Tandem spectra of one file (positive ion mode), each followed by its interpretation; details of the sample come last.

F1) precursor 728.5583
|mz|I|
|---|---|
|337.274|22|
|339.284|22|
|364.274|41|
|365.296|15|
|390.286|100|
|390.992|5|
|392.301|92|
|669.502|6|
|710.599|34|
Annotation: The ion is C41H79NO7P+. Retention time: 3558 s.

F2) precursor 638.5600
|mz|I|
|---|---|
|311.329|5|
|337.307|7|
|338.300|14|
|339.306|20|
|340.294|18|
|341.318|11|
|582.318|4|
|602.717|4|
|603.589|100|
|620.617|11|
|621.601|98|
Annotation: Likely inorganic or metal-containing ion. This scan alone may not settle the call. Estimated probability 0.68. Retention time: 3514 s.

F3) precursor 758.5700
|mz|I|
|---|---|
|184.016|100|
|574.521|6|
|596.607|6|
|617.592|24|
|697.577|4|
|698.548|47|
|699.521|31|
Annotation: A weak lead: PC 34:2, C42H80NO8P, [M+H]+. This scan alone may not settle the call. Estimated probability 0.59. Retention time: 3499 s.
Assigned peaks: 184.016 C7H7NO3P+ | 574.521 C37H68NO3+ loss of C5H13O5P | 698.548 C40H77NO6P+ loss of C2H4O2 | 699.521 C39H74NO7P+•

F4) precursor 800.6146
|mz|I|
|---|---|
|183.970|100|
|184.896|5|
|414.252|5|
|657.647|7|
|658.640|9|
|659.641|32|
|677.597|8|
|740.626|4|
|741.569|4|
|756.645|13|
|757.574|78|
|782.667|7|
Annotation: Ion formula probably C45H87NO8P+. This scan alone may not settle the call. Much of the strong signal is not assigned to this ion. Retention time: 3504 s.

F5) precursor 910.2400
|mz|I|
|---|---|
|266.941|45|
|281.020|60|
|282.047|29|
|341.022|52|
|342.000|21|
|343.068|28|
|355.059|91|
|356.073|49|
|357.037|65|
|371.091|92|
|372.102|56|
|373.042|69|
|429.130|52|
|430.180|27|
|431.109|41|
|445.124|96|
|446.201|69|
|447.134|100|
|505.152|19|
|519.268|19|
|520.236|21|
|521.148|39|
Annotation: Likely siloxane background ion. This scan alone may not settle the call. Estimated probability 0.93. Retention time: 3495 s.

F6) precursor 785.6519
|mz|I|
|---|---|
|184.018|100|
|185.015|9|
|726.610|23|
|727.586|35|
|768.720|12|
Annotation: Ion formula probably C45H90N2O6P+. This scan alone may not settle the call. Retention time: 3543 s.

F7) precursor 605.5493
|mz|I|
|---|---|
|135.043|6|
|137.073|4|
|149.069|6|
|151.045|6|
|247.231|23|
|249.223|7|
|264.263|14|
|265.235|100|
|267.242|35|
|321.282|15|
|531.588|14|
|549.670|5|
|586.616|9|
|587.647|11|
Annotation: The ion is C39H73O4+. This scan alone may not settle the call. Retention time: 3499 s.

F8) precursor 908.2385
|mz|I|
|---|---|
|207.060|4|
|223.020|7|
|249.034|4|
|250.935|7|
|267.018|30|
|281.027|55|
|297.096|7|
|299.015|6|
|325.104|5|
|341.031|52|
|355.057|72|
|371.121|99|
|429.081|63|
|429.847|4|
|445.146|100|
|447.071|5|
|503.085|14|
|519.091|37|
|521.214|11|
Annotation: Likely siloxane background ion. This scan alone may not settle the call. Estimated probability 0.93. Retention time: 3503 s.

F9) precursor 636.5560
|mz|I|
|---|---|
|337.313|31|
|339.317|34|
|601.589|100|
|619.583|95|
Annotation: Likely inorganic or metal-containing ion. Estimated probability 0.80. Retention time: 3499 s.

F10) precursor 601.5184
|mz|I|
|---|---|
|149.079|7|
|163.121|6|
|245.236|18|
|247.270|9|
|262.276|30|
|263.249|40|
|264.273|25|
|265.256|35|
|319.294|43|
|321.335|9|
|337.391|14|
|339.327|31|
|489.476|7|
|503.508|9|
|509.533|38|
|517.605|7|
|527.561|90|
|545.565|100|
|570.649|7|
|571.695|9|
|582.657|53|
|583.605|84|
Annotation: Ion formula probably C39H69O4+. This scan alone may not settle the call. Much of the strong signal is not assigned to this ion. Retention time: 3501 s.

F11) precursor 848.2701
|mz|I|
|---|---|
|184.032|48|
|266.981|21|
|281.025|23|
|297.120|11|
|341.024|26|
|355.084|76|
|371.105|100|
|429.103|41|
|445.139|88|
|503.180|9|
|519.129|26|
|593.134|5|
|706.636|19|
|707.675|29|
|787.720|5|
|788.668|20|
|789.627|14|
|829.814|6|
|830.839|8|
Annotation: Likely siloxane background ion. This scan alone may not settle the call. Estimated probability 0.93. Retention time: 3523 s.

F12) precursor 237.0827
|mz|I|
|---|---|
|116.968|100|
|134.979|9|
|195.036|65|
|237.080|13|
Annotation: Likely calcium adduct ion: CaC8H21O3S+. Estimated probability 0.93. Retention time: 3490 s.

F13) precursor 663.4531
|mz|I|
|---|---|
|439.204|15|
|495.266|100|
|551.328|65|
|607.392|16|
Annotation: [M+H]+ of C42H63O4P, probably Tris(2,4-di-tert-butylphenyl)phosphate, CC(C)(C)c1ccc(OP(=O)(Oc2ccc(C(C)(C)C)cc2C(C)(C)C)Oc2ccc(C(C)(C)C)cc2C(C)(C)C)c(C(C)(C)C)c1. Class: Organic phosphoric acids and derivatives. Estimated probability 0.80. Retention time: 3537 s.
Structure candidates for C42H63O4P [M+H]+, most likely first: 80% Tris(2,4-di-tert-butylphenyl)phosphate, CC(C)(C)c1ccc(OP(=O)(Oc2ccc(C(C)(C)C)cc2C(C)(C)C)Oc2ccc(C(C)(C)C)cc2C(C)(C)C)c(C(C)(C)C)c1 | 4% tris(3,5-ditert-butylphenyl) phosphate, CC(C)(C)c1cc(OP(=O)(Oc2cc(C(C)(C)C)cc(C(C)(C)C)c2)Oc2cc(C(C)(C)C)cc(C(C)(C)C)c2)cc(C(C)(C)C)c1 | 16% something else
Assigned peaks: 439.204 C26H32O4P+ | 495.266 C30H40O4P+ loss of C12H24 | 551.328 C34H48O4P+ loss of C8H16 | 607.392 C38H56O4P+ loss of C4H8

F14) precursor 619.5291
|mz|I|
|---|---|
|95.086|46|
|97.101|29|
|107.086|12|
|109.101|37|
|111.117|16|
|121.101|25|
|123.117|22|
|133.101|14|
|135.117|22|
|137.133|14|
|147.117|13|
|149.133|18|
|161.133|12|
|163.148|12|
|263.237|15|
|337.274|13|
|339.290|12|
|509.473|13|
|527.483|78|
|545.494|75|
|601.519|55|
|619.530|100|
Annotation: Ion C39H71O5+, likely [M+H]+ of C39H70O5; structure open. Estimated probability 0.85. Retention time: 3507 s.
Assigned peaks: 95.086 C7H11+ | 97.101 C7H13+ | 107.086 C8H11+ | 109.101 C8H13+ | 111.117 C8H15+ | 121.101 C9H13+ | 123.117 C9H15+ | 133.101 C10H13+ | 135.117 C10H15+ | 137.133 C10H17+ | 147.117 C11H15+ | 149.133 C11H17+ | 161.133 C12H17+ | 163.148 C12H19+ | 263.237 C18H31O+ | 337.274 C21H37O3+ | 339.290 C21H39O3+ | 509.473 C36H61O+ loss of C3H10O4 | 527.483 C36H63O2+ loss of C3H8O3 | 545.494 C36H65O3+ loss of C3H6O2 | 601.519 C39H69O4+ loss of H2O | 619.530 C39H71O5+ (precursor)

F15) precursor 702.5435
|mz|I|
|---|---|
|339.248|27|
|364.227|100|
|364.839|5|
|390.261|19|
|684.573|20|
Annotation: The ion is C39H77NO7P+. This scan alone may not settle the call. Retention time: 3550 s.

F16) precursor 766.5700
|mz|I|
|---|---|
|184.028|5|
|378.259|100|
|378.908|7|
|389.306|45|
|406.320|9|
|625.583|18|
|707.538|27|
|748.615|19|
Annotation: Ion formula probably C44H81NO7P+. This scan alone may not settle the call. Retention time: 3494 s.

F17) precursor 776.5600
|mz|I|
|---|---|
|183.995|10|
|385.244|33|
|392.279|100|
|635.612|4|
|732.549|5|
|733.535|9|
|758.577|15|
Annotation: The ion is C45H79NO7P+. Class: Glycerophospholipids. This scan alone may not settle the call. Estimated probability 0.97. Retention time: 3478 s.
Assigned peaks: 392.279 C23H38NO4+

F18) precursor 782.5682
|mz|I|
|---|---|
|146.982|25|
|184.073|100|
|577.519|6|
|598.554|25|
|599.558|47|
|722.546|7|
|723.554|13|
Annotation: Likely the lipid PC 36:4 (C44H80NO8P, [M+H]+). This scan alone may not settle the call. Estimated probability 0.72. Retention time: 3519 s.
Assigned peaks: 184.073 C5H15NO4P+ | 577.519 C37H69O4+ | 722.546 C42H77NO6P+ loss of C2H4O2 | 723.554 C42H78NO6P+•

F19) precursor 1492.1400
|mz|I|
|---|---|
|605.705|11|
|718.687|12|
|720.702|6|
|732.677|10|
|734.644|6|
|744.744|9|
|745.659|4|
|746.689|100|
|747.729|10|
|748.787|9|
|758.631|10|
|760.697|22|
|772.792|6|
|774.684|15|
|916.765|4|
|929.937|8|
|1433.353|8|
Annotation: Ion formula probably C82H161N2O16P2+. Another ion of the same compound would help confirm this. Much of the strong signal is not assigned to this ion. Retention time: 3501 s.

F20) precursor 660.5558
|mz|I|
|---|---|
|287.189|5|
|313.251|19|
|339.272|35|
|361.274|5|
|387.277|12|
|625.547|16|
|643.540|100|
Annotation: Ion formula probably C41H74NO5+. This scan alone may not settle the call. Much of the strong signal is not assigned to this ion. Retention time: 3479 s.

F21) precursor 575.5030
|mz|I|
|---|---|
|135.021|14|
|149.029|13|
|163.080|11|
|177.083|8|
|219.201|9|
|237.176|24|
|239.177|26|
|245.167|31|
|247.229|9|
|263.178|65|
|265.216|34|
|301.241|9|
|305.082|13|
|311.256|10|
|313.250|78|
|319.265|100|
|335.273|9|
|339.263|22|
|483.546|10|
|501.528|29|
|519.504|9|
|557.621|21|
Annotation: Ion formula probably C37H67O4+. Retention time: 3479 s.

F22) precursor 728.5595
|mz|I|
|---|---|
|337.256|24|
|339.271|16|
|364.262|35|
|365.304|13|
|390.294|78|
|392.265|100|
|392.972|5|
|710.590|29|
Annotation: The ion is C41H79NO7P+. This scan alone may not settle the call. Retention time: 3496 s.

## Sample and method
Source: Mus musculus
Mass spectrometer: LTQ Orbitrap Velos
Preparation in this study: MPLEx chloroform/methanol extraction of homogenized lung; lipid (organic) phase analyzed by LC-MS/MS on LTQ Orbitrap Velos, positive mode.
Material: lung
Method: lipidomics LC-MS/MS positive mode, LTQ Orbitrap Velos
Time: 4 days
Project: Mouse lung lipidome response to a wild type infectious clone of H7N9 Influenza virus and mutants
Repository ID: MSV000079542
